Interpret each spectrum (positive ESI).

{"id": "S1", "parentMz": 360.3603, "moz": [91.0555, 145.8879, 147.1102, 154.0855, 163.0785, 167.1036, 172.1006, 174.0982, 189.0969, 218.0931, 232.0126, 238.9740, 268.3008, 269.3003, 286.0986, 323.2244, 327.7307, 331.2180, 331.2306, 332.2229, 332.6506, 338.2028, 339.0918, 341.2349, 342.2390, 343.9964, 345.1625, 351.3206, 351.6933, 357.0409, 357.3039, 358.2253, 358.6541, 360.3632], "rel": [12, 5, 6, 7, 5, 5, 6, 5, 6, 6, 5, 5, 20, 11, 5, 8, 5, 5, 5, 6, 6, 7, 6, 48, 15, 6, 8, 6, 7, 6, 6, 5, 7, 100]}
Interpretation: Tentative composition C25H46N+. This spectrum alone may not be enough to confirm it. tR 0.8 min.

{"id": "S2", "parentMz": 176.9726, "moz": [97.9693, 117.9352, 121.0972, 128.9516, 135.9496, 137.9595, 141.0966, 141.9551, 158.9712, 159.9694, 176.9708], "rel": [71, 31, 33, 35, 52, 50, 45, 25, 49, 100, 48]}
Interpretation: Tentative composition CH7O6P2+. This scan alone may not settle the call. Some main peaks are unassigned, so the spectrum may be mixed. tR 0.8 min.

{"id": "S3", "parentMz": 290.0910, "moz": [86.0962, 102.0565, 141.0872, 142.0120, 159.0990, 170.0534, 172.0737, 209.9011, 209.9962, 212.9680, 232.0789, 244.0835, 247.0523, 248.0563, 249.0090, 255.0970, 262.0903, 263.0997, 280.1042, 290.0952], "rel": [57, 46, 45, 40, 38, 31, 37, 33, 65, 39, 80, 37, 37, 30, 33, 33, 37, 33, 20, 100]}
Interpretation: Mass differences fit CH2O2 to 244.0835. Fragments with one fitting formula: 142.0120 C5H4NO4+, 86.0962 C5H12N+. Often a marker: 86.0962 (leucine or isoleucine immonium); isomers are possible. Formula: undetermined. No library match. tR 1.1 min.

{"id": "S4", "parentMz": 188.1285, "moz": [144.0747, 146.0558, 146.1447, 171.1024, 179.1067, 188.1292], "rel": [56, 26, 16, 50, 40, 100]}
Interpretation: Tentative composition C9H18NO3+. tR 1.1 min.

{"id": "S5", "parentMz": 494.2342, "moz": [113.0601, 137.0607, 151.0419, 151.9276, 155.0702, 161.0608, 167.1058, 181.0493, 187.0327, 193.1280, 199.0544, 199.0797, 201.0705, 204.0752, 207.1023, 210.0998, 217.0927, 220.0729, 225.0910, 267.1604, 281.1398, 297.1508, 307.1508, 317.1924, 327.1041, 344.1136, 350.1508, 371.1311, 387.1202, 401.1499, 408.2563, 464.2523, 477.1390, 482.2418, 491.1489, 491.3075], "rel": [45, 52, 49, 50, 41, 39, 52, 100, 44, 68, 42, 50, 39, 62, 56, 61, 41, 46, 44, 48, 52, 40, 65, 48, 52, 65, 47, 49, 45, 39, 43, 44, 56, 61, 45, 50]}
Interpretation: Tentative composition C25H36NO9+. This scan alone may not settle the call. tR 3.0 min.
Peak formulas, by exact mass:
- 371.1311 C17H23O9+ (C8H13N lost)
- 327.1041 C15H19O8+ (C10H17NO lost)
- 317.1924 C23H25O+ (C2H11NO8 lost)
- 307.1508 C17H23O5+ (C8H13NO4 lost)
- 281.1398 C15H21O5+
- 267.1604 C15H23O4+
- 225.0910 C15H13O2+
- 207.1023 C12H15O3+
- 201.0705 C16H9+
- 199.0797 C6H15O7+
- 181.0493 C9H9O4+
- 167.1058 C10H15O2+
- 161.0608 C10H9O2+
- 155.0702 C8H11O3+
- 137.0607 C8H9O2+
- 113.0601 C6H9O2+

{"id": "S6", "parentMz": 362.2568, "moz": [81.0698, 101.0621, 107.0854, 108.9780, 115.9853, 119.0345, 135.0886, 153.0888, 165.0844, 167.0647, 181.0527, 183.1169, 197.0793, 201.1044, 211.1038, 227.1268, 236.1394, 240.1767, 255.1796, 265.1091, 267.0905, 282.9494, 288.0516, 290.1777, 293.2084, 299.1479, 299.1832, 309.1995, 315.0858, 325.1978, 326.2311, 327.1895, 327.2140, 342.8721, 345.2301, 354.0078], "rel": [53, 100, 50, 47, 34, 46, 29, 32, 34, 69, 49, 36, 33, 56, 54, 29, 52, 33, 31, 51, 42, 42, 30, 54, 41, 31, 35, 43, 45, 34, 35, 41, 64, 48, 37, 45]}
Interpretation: Mass differences fit NH3 to 345.2301. Fragments with one fitting formula: 107.0854 C8H11+, 81.0698 C6H9+. Formula: undetermined. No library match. tR 3.8 min.

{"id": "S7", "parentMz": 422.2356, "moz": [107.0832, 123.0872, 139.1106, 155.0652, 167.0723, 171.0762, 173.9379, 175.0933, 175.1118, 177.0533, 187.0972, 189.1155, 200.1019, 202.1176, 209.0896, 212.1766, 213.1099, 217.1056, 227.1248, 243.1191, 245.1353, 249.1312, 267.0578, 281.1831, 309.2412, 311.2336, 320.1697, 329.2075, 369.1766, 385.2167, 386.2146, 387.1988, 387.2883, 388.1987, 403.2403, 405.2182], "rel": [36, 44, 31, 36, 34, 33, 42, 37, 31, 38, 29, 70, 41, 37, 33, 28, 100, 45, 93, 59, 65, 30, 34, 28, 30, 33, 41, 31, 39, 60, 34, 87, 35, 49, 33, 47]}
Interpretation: Mass differences fit H2O + NH3 to 387.1988, 2 H2O to 386.2146. Formula: undetermined. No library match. tR 4.0 min.

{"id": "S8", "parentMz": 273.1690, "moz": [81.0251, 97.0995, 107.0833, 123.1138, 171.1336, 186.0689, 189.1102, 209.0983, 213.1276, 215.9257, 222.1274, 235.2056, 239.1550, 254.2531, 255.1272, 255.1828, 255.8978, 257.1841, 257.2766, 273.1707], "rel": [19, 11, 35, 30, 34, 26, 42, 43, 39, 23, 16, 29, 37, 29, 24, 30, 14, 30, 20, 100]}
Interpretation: Tentative composition C14H25O5+. This ion alone may not settle the call. Some main peaks are unassigned, so the spectrum may be mixed. tR 4.1 min.

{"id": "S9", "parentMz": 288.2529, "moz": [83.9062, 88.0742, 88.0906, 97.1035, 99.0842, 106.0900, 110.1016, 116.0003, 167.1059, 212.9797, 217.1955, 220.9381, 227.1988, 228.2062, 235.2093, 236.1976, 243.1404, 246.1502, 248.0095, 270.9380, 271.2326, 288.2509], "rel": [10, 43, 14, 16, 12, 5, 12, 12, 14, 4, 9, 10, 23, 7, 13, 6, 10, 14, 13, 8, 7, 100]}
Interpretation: [M+H]+ of C16H33NO3; a weak lead is Lauryl diethanolamide, CCCCCCCCCCCC(=O)N(CCO)CCO or something close to it. tR 5.0 min.

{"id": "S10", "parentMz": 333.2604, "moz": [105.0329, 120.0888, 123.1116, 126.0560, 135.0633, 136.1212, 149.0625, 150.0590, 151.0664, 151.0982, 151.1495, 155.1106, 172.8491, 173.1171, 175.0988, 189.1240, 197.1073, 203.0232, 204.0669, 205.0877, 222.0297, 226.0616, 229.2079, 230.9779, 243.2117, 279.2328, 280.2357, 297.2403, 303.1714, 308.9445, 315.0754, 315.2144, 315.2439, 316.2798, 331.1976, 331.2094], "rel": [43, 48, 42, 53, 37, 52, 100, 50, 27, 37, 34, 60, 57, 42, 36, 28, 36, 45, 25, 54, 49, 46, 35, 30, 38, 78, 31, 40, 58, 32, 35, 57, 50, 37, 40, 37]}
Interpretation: Mass differences fit 2 H2O to 297.2403. Fragments with one fitting formula: 126.0560 C6H8NO2+. Formula: undetermined. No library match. tR 5.1 min.

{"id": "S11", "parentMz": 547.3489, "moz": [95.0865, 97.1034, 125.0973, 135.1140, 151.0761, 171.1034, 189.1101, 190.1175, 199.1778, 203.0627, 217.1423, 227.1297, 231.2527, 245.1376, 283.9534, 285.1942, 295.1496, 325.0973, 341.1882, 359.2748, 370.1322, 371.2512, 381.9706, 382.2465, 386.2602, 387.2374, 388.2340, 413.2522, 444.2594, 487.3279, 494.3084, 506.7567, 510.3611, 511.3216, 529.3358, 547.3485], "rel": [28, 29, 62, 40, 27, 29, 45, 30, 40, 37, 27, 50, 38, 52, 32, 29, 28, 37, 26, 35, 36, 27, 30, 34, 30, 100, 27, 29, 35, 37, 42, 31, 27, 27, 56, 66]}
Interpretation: Mass differences fit H2O to 529.3358, C2H4O2 to 487.3279. Fragments with one fitting formula: 125.0973 C8H13O+, 95.0865 C7H11+. Formula: undetermined. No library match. tR 5.2 min.

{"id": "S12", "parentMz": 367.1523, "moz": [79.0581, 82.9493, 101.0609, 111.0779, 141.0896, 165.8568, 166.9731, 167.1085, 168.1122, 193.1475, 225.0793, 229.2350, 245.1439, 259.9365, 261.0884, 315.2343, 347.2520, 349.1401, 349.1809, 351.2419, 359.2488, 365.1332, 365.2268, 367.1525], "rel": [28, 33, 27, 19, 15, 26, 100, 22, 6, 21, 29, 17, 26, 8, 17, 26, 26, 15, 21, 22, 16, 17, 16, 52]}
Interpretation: Mass differences fit H2O to 349.1401. Fragments with one fitting formula: 101.0609 C5H9O2+. Formula: undetermined. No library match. tR 5.7 min.

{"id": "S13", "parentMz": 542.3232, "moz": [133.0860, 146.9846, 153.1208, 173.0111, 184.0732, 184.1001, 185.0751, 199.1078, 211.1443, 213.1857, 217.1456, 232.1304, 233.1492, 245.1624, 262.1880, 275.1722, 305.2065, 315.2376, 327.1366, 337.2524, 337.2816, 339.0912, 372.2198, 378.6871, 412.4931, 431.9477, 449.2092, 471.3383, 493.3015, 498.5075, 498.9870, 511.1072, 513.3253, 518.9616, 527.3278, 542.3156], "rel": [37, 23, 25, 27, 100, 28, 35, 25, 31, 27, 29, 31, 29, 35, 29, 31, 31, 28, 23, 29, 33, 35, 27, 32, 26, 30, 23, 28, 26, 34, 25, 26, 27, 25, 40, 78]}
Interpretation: Tentative composition C26H50NNaO7P+. This ion alone may not settle the call. tR 5.8 min.

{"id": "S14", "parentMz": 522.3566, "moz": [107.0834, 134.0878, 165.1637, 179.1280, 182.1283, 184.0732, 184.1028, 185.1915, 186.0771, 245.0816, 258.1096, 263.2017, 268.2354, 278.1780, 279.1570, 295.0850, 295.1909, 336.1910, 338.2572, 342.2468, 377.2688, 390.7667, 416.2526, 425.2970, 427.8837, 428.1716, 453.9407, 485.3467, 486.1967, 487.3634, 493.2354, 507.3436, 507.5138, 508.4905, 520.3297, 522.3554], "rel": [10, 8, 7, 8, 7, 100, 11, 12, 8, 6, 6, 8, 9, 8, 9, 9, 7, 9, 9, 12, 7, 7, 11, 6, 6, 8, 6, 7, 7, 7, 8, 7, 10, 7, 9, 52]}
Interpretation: Tentative composition C26H53NO7P+. tR 6.1 min.
Peak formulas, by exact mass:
- 522.3554 precursor
- 377.2688 C23H37O4+ (C3H16NO3P lost)
- 336.1910 C15H31NO5P+ (C11H22O2 lost)
- 279.1570 C16H23O4+
- 263.2017 C17H27O2+
- 258.1096 C8H21NO6P+
- 185.1915 C12H25O+
- 184.0732 C5H15NO4P+
- 179.1280 C8H19O4+
- 165.1637 C12H21+

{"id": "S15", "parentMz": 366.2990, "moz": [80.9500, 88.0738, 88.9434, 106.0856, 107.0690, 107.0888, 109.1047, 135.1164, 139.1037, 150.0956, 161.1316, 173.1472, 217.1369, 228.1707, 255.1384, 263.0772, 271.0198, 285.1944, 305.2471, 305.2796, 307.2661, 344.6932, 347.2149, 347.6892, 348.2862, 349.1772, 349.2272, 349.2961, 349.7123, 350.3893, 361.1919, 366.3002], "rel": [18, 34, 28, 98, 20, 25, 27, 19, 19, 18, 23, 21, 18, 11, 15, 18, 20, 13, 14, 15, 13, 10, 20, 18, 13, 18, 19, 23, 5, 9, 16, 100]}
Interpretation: Likely the lipid FA 18:3 amide of diethanolamine (C22H39NO3, [M+H]+). tR 6.2 min.

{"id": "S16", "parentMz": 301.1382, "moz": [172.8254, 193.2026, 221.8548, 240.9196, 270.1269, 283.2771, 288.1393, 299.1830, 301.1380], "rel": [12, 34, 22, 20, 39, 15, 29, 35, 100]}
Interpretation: Tentative composition C16H22NaO4+. This scan alone may not settle the call. Some main peaks are unassigned, so the spectrum may be mixed. tR 6.5 min.

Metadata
Sample origin: Homo sapiens
Acquired on: maXis
Time: week 5.5
Treatment: common beauty products applied
Method: C18 positive ESI, maXis Q-TOF
Material: skin swab, Face
Clinical group: healthy
Data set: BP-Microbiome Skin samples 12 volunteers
